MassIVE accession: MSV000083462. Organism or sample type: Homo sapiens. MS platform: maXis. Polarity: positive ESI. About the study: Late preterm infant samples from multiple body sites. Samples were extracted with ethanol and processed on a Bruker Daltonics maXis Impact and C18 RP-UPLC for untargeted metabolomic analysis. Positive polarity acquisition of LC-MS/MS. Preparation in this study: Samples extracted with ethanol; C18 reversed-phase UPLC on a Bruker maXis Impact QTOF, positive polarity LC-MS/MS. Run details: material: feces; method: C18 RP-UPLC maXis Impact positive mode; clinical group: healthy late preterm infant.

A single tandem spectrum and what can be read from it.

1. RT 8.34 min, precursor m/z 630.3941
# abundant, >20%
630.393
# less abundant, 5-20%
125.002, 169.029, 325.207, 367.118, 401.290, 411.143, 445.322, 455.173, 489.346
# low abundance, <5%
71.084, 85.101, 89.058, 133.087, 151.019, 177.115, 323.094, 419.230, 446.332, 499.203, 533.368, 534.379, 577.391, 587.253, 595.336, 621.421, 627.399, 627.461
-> Low-mass fragments fit 133.087 C6H13O3+, 85.101 C6H13+. Often a marker: 133.087 (polyethylene glycol unit); isomers are possible.
